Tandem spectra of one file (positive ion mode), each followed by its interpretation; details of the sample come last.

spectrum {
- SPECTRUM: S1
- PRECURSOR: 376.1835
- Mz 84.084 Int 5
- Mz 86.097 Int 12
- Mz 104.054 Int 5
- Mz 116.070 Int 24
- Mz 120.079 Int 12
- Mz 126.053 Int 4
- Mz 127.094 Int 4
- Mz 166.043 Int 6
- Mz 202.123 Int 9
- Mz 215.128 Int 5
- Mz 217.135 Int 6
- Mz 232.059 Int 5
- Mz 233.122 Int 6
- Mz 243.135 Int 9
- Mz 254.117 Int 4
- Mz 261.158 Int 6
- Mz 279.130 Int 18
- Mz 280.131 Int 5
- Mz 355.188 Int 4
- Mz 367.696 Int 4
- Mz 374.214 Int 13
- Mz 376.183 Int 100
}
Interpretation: Tentative composition C19H26N3O5+. This scan alone may not settle the call. Estimated probability 0.71. tR 2.8 min.
Fragment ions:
  86.097 C5H12N+
  116.070 C5H10NO2+
  120.079 C8H10N+
  126.053 C6H8NO2+
  202.123 C13H16NO+
  215.128 C11H19O4+
  232.059 C12H10NO4+
  254.117 C16H16NO2+
  261.158 C15H21N2O2+
  279.130 C14H19N2O4+ (loss of C5H7NO)
  376.183 C19H26N3O5+ (precursor)

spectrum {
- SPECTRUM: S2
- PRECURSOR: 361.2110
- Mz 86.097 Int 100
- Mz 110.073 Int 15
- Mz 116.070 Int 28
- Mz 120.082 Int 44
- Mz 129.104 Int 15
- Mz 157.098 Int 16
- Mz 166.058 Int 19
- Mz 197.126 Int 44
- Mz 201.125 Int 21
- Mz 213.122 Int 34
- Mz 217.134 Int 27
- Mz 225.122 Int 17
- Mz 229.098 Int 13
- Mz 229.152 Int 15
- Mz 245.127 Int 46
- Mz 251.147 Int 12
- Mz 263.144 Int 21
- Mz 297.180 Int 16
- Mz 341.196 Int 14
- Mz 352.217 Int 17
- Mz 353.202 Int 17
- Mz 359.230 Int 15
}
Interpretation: Tentative composition C20H29N2O4+. Estimated probability 0.58. tR 2.8 min.
Fragment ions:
  86.097 C5H12N+
  116.070 C5H10NO2+
  120.082 C8H10N+
  197.126 C10H17N2O2+
  201.125 C14H17O+
  213.122 C10H17N2O3+
  217.134 C13H17N2O+
  225.122 C11H17N2O3+
  229.098 C13H13N2O2+
  229.152 C11H21N2O3+
  245.127 C14H17N2O2+
  263.144 C19H19O+ (loss of CH10N2O3)
  297.180 C15H25N2O4+ (loss of C5H4)

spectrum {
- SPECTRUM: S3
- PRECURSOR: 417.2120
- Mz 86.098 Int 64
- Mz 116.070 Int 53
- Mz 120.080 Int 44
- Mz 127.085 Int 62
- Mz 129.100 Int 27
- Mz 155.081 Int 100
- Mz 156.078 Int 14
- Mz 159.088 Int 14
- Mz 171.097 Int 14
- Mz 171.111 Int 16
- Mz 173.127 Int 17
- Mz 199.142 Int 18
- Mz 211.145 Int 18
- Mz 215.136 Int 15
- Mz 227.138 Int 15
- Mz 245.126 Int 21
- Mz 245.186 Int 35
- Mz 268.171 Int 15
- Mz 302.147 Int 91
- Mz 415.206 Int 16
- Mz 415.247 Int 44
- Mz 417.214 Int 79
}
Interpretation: Tentative composition C21H29N4O5+. This scan alone may not settle the call. Estimated probability 0.71. tR 2.7 min.
Structure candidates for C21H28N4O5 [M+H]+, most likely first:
  NC(Cc1ccccc1)C(=O)N1CCCC1C(=O)NCC(=O)N1CCCC1C(=O)O (0.19)
  O=C(O)CNC(=O)C1CCCN1C(=O)C(Cc1ccccc1)NC(=O)C1CCCN1 (0.05)
  something else (0.76)
Fragment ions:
  116.070 C5H10NO2+
  120.080 C8H10N+
  127.085 C6H11N2O+
  129.100 C6H13N2O+
  155.081 C7H11N2O2+
  171.111 C8H15N2O2+
  173.127 C8H17N2O2+
  199.142 C10H19N2O2+
  211.145 C11H19N2O2+
  227.138 C11H19N2O3+
  245.126 C14H17N2O2+
  302.147 C16H20N3O3+
  417.214 C21H29N4O5+ (precursor)

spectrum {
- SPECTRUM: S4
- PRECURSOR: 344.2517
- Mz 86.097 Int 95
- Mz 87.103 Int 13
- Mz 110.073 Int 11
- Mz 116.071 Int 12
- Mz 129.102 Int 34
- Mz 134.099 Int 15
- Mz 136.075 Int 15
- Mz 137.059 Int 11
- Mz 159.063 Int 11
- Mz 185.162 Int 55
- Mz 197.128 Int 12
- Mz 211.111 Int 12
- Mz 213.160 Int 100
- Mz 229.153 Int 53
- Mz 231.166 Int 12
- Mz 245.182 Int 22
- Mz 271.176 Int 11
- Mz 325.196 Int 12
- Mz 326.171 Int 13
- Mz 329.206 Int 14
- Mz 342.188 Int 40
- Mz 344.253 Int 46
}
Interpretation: C17H34N3O4+; most likely C17H33N3O4 as [M+H]+. No structure assigned. This scan alone may not settle the call. Estimated probability 0.71. tR 2.8 min.
Structure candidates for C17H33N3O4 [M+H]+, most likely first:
  Ile-Val-Ile, CCC(C)C(N)C(=O)NC(C(=O)NC(C(=O)O)C(C)CC)C(C)C (0.15)
  Leu-Val-Ile, CCC(C)C(NC(=O)C(NC(=O)C(N)CC(C)C)C(C)C)C(=O)O (0.06)
  Leu-Val-Leu, CC(C)CC(N)C(=O)NC(C(=O)NC(CC(C)C)C(=O)O)C(C)C (0.04)
  Val-Ile-Ile, CCC(C)C(NC(=O)C(NC(=O)C(N)C(C)C)C(C)CC)C(=O)O (0.04)
  Ile-Val-Leu, CCC(C)C(N)C(=O)NC(C(=O)NC(CC(C)C)C(=O)O)C(C)C (0.04)
  something else (0.67)
Fragment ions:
  86.097 C5H12N+
  116.071 C5H10NO2+
  129.102 C6H13N2O+
  136.075 C8H10NO+
  137.059 C8H9O2+
  197.128 C10H17N2O2+
  213.160 C11H21N2O2+
  229.153 C11H21N2O3+
  344.253 C17H34N3O4+ (precursor)

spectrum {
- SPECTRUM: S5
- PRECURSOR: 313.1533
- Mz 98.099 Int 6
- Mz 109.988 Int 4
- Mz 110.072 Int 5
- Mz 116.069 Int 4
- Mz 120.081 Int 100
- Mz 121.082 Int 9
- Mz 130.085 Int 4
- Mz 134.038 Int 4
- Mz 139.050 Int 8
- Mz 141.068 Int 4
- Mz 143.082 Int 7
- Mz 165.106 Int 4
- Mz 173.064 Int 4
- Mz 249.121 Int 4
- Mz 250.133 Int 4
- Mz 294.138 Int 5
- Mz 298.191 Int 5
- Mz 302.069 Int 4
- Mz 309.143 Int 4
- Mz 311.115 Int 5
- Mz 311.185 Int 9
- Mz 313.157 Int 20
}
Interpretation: Tentatively Phe-Phe, NC(Cc1ccccc1)C(=O)NC(Cc1ccccc1)C(=O)O or a related isomer (C18H20N2O3, [M+H]+). Class: Carboxylic acids and derivatives. Estimated probability 0.57. tR 2.7 min.
Structure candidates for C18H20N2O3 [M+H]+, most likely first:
  Phe-Phe, NC(Cc1ccccc1)C(=O)NC(Cc1ccccc1)C(=O)O (0.57)
  something else (0.43)
Fragment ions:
  120.081 C8H10N+
  139.050 C6H7N2O2+
  141.068 C11H9+
  143.082 C6H11N2O2+
  249.121 C13H17N2O3+ (loss of C5H4)
  313.157 C18H21N2O3+ (precursor)

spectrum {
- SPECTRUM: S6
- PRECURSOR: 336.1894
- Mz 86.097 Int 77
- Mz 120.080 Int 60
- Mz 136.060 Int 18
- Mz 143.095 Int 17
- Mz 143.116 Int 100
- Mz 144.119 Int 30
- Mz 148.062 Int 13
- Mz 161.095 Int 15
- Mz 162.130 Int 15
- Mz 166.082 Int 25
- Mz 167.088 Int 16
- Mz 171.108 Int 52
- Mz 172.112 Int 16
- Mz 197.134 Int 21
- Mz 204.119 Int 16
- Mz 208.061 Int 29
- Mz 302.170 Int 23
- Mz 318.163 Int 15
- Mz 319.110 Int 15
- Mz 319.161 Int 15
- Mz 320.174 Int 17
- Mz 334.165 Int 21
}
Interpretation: Tentative composition C17H26N3O4+. Estimated probability 0.56. tR 2.8 min.
Structure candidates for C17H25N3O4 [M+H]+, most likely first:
  Gly-Leu-Phe, CC(C)CC(NC(=O)CN)C(=O)NC(Cc1ccccc1)C(=O)O (0.29)
  Leu-Gly-Phe, CC(C)CC(N)C(=O)NCC(=O)NC(Cc1ccccc1)C(=O)O (0.07)
  Gly-Ile-Phe, CCC(C)C(NC(=O)CN)C(=O)NC(Cc1ccccc1)C(=O)O (0.05)
  something else (0.59)
Fragment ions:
  86.097 C5H12N+
  120.080 C8H10N+
  136.060 C4H10NO4+
  143.116 C7H15N2O+
  161.095 C11H13O+
  166.082 C4H12N3O4+
  208.061 C10H10NO4+
  319.161 C17H23N2O4+ (loss of NH3)

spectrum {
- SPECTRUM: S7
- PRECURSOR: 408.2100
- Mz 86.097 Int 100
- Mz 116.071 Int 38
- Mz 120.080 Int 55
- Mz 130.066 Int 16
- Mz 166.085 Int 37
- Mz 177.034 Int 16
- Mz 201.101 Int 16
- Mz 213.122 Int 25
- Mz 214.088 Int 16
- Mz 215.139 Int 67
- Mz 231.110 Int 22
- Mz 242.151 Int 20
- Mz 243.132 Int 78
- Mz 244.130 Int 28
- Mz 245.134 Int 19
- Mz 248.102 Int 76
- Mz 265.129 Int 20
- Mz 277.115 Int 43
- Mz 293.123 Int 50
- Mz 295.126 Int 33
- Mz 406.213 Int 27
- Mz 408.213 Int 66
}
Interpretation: Tentative composition C20H30N3O6+. Estimated probability 0.58. tR 2.7 min.
Structure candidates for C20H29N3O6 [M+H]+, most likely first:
  Ile-Glu-Phe, CCC(C)C(N)C(=O)NC(CCC(=O)O)C(=O)NC(Cc1ccccc1)C(=O)O (0.37)
  something else (0.63)
Fragment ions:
  86.097 C5H12N+
  116.071 C5H10NO2+
  120.080 C8H10N+
  166.085 C9H12NO2+
  201.101 C12H13N2O+
  213.122 C10H17N2O3+
  215.139 C10H19N2O3+
  243.132 C11H19N2O4+
  244.130 C15H18NO2+
  248.102 C12H14N3O3+
  277.115 C14H17N2O4+
  295.126 C14H19N2O5+
  408.213 C20H30N3O6+ (precursor)

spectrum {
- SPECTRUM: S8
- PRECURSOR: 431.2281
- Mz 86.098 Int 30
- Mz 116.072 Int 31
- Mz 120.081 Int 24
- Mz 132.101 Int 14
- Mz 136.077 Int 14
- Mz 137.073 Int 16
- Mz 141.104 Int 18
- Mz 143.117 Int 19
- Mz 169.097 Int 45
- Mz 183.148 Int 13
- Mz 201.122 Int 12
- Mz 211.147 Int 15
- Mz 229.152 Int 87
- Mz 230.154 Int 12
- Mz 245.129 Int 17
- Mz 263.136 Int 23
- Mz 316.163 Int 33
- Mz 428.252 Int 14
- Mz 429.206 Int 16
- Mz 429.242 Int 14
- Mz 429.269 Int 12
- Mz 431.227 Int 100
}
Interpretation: Tentative composition C22H31N4O5+. This scan alone may not settle the call. Estimated probability 0.78. tR 2.8 min.
Fragment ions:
  120.081 C8H10N+
  132.101 C6H14NO2+
  136.077 C8H10NO+
  143.117 C7H15N2O+
  169.097 C8H13N2O2+
  183.148 C10H19N2O+
  201.122 C9H17N2O3+
  211.147 C16H19+
  229.152 C11H21N2O3+
  316.163 C17H22N3O3+
  431.227 C22H31N4O5+ (precursor)

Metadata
Organism: Mus musculus
Acquired on: maXis
Run details: material: feces; extract: ethanol-water (9:1); antibiotics: none; health: FVB, NASH driven HCC; strain: C57Bl/6; method: reverse phase C18, ESI positive, maXis Impact HD; time: 5 months; treatment: high-fat diet
Title: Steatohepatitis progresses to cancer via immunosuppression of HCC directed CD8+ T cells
